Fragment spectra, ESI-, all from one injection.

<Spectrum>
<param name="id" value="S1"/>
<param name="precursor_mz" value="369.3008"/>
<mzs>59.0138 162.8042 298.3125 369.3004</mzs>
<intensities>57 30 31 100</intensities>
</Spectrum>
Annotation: The ion is C22H41O4-. The spectrum may be mixed. Eluted at 4.5 min. CE 30.

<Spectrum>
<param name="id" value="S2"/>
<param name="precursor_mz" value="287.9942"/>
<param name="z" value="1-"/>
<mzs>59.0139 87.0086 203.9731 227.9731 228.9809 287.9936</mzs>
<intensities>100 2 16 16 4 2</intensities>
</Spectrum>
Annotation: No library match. Ranked ion formulas (unconfirmed): C8H8N3O5P2- (96% of fragment height); C10H8Cl2N3O3- (92% of fragment height). Losses from the precursor: C2H4O2 to 227.9731. Eluted at 4.5 min. CE 30.

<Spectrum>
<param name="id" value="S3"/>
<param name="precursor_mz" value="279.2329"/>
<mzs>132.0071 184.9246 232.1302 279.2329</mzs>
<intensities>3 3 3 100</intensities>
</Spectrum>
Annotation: The ion is C18H31O2-. This scan alone may not settle the call. Eluted at 4.5 min. CE 30.

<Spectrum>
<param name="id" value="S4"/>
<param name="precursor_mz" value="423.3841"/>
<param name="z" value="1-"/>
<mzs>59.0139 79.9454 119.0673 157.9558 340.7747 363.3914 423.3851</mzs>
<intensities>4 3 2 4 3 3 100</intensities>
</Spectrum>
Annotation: Best ion formula, uncertain: C27H51O3-. This scan alone may not settle the call. Eluted at 4.5 min. CE 30.

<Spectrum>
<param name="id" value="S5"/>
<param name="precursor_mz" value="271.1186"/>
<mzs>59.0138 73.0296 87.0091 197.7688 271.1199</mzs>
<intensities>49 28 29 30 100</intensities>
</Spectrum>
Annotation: Best ion formula, uncertain: C13H19O6-. (p = 0.89). Eluted at 4.5 min. CE 30.
Peaks:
  271.1199: C13H19O6- (precursor)
  87.0091: C3H3O3-
  73.0296: C3H5O2-
  59.0138: C2H3O2-

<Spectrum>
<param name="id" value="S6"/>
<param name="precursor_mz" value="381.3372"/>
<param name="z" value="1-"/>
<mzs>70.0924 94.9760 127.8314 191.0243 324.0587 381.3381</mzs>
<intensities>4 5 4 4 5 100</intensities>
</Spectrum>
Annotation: Best ion formula, uncertain: C24H45O3-. This scan alone may not settle the call. Eluted at 4.5 min. CE 30.

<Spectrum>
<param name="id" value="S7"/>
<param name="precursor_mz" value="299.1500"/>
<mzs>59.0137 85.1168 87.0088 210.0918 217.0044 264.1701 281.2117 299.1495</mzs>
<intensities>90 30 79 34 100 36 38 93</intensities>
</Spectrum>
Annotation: The ion is C15H23O6-. Another ion of the same compound would help confirm this. The spectrum may be mixed. Eluted at 4.5 min. CE 30.

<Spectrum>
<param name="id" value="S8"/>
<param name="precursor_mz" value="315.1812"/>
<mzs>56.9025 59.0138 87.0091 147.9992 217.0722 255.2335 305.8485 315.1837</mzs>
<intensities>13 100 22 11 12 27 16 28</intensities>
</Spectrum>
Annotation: Best ion formula, uncertain: C16H27O6-. (p = 0.66) The spectrum may be mixed. Eluted at 4.5 min. CE 30.
Peaks:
  315.1837: C16H27O6- (precursor)
  217.0722: C9H13O6- (loss of C7H14)
  87.0091: C3H3O3-
  59.0138: C2H3O2-

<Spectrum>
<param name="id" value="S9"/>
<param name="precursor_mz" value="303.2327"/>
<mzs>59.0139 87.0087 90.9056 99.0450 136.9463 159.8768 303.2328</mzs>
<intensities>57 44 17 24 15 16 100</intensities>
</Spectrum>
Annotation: Best ion formula, uncertain: C20H31O2-. Possibly formed in the source. The spectrum may be mixed. Eluted at 4.5 min. CE 30.

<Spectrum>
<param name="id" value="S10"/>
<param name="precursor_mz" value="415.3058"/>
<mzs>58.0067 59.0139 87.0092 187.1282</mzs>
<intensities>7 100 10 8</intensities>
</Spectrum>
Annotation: Best ion formula, uncertain: C23H43O6-. (p = 0.72) The spectrum may be mixed. Eluted at 4.5 min. CE 30.
Peaks:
  87.0092: C3H3O3-
  59.0139: C2H3O2-

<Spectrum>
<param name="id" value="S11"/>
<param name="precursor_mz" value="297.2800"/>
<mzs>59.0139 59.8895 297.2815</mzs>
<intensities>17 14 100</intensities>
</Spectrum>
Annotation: Best ion formula, uncertain: C19H37O2-. This scan alone may not settle the call. (p = 0.81) The spectrum may be mixed. Eluted at 4.5 min. CE 30.
Peaks:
  297.2815: C19H37O2- (precursor)
  59.0139: C2H3O2-

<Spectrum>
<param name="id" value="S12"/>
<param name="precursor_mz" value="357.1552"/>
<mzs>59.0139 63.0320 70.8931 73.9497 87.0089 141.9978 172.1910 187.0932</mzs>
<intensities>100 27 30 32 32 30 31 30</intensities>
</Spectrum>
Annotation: The ion is C17H25O8-. This scan alone may not settle the call. Some main peaks are unassigned, so the spectrum may be mixed. The spectrum may be mixed. Eluted at 4.5 min. CE 30.

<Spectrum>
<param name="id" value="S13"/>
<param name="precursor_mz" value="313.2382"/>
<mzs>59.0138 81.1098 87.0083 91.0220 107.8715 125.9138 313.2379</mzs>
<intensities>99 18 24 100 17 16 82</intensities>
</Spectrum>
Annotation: Best ion formula, uncertain: C18H33O4-. This scan alone may not settle the call. The spectrum may be mixed. Eluted at 4.5 min. CE 30.

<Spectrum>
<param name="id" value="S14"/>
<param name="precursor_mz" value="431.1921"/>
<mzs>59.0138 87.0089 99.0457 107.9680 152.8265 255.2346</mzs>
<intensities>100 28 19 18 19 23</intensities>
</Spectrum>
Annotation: The ion is C20H31O10-. This scan alone may not settle the call. (p = 0.93) The spectrum may be mixed. Eluted at 4.5 min. CE 30.
Peaks:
  99.0457: C5H7O2-
  87.0089: C3H3O3-
  59.0138: C2H3O2-

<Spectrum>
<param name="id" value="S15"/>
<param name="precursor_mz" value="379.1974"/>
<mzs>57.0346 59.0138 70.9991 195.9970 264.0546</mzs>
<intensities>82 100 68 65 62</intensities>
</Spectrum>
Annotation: Best ion formula, uncertain: C17H31O9-. This scan alone may not settle the call. Some main peaks are unassigned, so the spectrum may be mixed. Eluted at 4.5 min. CE 30.

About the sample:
Species: Caenorhabditis elegans
Mass spectrometer: Thermo Orbitrap ID-X Tribrid
Time: day 1 adult
Medium: NGM plates with OP50, 51 mM NaCl
Method: negative mode lipidomics, C18
Material: whole worms (day 1 adults)
Genotype: wild type
Sample: sample source: C.Elegans tissue
Dataset: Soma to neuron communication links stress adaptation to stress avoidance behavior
